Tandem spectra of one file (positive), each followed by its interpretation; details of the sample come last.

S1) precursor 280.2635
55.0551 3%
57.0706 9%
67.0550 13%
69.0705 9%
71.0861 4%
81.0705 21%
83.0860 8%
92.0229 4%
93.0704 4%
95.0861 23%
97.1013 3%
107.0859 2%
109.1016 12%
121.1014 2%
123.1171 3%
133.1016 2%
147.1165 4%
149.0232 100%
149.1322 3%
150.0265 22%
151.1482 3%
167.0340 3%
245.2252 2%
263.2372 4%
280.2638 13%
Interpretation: Composition C18H34NO+; not identified further. Some main peaks are unassigned, so the spectrum may be mixed. tR 4.5 min.

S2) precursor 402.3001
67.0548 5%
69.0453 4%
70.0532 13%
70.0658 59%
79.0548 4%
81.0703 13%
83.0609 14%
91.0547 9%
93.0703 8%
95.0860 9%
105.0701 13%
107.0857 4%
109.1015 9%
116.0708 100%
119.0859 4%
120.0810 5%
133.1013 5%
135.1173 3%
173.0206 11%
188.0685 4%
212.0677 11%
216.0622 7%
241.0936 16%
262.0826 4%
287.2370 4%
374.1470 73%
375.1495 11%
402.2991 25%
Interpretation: Ion formula probably C25H40NO3+. tR 4.5 min.
Peak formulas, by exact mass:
  67.0548: C5H7+
  70.0658: C4H8N+
  81.0703: C6H9+
  91.0547: C7H7+
  93.0703: C7H9+
  95.0860: C7H11+
  105.0701: C8H9+
  107.0857: C8H11+
  109.1015: C8H13+
  116.0708: C5H10NO2+
  120.0810: C8H10N+
  133.1013: C10H13+
  287.2370: C20H31O+
  402.2991: C25H40NO3+ (precursor)

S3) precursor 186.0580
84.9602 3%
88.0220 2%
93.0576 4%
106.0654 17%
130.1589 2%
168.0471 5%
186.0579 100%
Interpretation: Ion formula probably C8H12NO2S+. tR 4.5 min.
Peak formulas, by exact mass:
  88.0220: C3H6NS+ (C5H6O2 lost)
  93.0576: C6H7N+•
  106.0654: C7H8N+ (CH4O2S lost)
  186.0579: C8H12NO2S+ (precursor)

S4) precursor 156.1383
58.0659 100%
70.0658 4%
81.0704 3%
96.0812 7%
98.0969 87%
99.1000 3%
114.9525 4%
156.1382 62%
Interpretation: [M+H]+ of C9H17NO; best candidate, uncertain: Triacetonamine, CC1(C)CC(=O)CC(C)(C)N1. tR 4.6 min.
Peak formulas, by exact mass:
  58.0659: C3H8N+ (C6H10O lost)
  70.0658: C4H8N+ (C5H10O lost)
  96.0812: C6H10N+ (C3H8O lost)
  98.0969: C6H12N+ (C3H6O lost)
  156.1382: C9H18NO+ (precursor)
Ranked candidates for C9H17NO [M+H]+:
  Triacetonamine, CC1(C)CC(=O)CC(C)(C)N1 (66%)
  none of these (34%)

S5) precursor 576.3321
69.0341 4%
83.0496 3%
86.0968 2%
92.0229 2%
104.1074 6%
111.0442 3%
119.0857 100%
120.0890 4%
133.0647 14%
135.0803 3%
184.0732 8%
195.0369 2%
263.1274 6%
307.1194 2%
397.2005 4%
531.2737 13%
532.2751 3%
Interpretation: Fragments with one fitting formula: 133.0647 C9H9O+, 119.0857 C9H11+, 104.1074 C5H14NO+. No formula scored well. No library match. tR 4.6 min.

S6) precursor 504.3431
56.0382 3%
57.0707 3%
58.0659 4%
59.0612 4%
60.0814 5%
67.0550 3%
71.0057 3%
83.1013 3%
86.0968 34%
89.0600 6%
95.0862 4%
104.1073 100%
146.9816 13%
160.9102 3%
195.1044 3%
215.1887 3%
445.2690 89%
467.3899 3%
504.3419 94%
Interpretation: Tentatively the lipid LPC O-16:0 (C24H52NO6P, [M+Na]+). tR 4.6 min.
Peak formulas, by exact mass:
  60.0814: C3H10N+
  86.0968: C5H12N+
  104.1073: C5H14NO+
  146.9816: C2H5NaO4P+
  445.2690: C21H43NaO6P+ (C3H9N lost)
  504.3419: C24H52NNaO6P+ (precursor)

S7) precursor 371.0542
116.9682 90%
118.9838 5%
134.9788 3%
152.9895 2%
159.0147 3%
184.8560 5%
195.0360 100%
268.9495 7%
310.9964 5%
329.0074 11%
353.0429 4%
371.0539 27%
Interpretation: Likely metal adduct ion. tR 4.6 min.

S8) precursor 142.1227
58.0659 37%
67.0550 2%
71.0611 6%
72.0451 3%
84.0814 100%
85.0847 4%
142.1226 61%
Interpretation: C8H16NO+; most likely C8H15NO as [M+H]+. No structure assigned. tR 4.6 min.
Peak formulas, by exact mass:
  58.0659: C3H8N+ (C5H8O lost)
  84.0814: C5H10N+ (C3H6O lost)
  142.1226: C8H16NO+ (precursor)

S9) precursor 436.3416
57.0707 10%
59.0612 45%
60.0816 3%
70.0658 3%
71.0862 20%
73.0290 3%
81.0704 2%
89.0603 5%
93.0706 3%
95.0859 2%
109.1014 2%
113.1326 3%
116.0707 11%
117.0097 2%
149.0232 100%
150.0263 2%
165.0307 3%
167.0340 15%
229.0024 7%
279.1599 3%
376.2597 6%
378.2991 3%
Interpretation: C26H46NO4+; most likely C26H42O4 as [M+NH4]+. No structure assigned. Class: Benzene and substituted derivatives. tR 4.6 min.
Peak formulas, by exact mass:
  57.0707: C4H9+
  71.0862: C5H11+
  149.0232: C8H5O3+
  167.0340: C8H7O4+

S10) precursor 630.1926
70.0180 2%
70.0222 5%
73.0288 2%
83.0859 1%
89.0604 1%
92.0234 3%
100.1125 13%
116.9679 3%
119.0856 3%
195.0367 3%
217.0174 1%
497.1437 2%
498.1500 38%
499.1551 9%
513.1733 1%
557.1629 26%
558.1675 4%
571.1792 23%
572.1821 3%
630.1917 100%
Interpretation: Fragments with one fitting formula: 119.0856 C9H11+, 100.1125 C6H14N+. No formula scored well. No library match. tR 4.6 min.

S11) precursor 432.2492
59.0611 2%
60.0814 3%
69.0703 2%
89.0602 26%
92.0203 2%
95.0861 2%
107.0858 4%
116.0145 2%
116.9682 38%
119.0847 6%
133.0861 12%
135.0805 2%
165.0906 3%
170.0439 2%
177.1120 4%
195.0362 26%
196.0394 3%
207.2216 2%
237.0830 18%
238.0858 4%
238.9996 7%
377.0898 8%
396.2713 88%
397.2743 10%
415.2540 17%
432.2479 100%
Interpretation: Fragments with one fitting formula: 133.0861 C6H13O3+, 89.0602 C4H9O2+. No formula scored well. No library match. tR 4.6 min.

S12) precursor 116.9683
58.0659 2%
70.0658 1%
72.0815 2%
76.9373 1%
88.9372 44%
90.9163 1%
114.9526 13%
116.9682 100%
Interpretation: Likely inorganic or metal-containing ion. tR 4.6 min.

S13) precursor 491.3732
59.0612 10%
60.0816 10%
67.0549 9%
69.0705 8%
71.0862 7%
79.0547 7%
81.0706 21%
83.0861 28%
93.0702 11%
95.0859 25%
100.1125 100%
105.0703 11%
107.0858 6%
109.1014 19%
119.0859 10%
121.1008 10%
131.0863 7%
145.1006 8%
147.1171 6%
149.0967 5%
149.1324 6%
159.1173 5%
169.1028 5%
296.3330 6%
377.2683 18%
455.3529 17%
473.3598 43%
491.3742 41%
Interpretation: Neutral losses: 2 H2O to 455.3529. Fragments with one fitting formula: 159.1173 C12H15+, 149.1324 C11H17+, 149.0967 C10H13O+, 147.1171 C11H15+, 131.0863 C10H11+, 119.0859 C9H11+, 109.1014 C8H13+, 107.0858 C8H11+, 105.0703 C8H9+, 100.1125 C6H14N+, 95.0859 C7H11+, 93.0702 C7H9+, 83.0861 C6H11+, 81.0706 C6H9+, 79.0547 C6H7+, 71.0862 C5H11+, 69.0705 C5H9+, 67.0549 C5H7+. No formula scored well. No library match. tR 4.7 min.

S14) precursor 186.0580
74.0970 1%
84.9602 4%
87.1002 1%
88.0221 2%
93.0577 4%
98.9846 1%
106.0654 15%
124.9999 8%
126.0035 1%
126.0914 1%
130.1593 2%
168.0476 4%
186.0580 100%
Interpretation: Ion formula probably C8H12NO2S+. tR 4.7 min.
Peak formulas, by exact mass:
  88.0221: C3H6NS+ (C5H6O2 lost)
  93.0577: C6H7N+•
  106.0654: C7H8N+ (CH4O2S lost)
  126.0914: C7H12NO+ (COS lost)
  168.0476: C8H10NOS+ (H2O lost)
  186.0580: C8H12NO2S+ (precursor)

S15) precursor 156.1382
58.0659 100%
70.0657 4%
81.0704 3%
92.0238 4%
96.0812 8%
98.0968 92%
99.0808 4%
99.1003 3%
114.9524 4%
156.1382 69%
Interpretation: [M+H]+ of C9H17NO; best candidate, uncertain: Triacetonamine, CC1(C)CC(=O)CC(C)(C)N1. tR 4.7 min.
Peak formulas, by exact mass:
  58.0659: C3H8N+ (C6H10O lost)
  96.0812: C6H10N+ (C3H8O lost)
  98.0968: C6H12N+ (C3H6O lost)
  156.1382: C9H18NO+ (precursor)
Ranked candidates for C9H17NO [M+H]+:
  Triacetonamine, CC1(C)CC(=O)CC(C)(C)N1 (66%)
  none of these (34%)

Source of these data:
Source: Homo sapiens
MS platform: Q-Exactive MS
Study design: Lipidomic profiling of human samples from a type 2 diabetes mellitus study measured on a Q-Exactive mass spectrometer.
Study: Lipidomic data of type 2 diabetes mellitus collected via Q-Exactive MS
Keywords: metabolomics
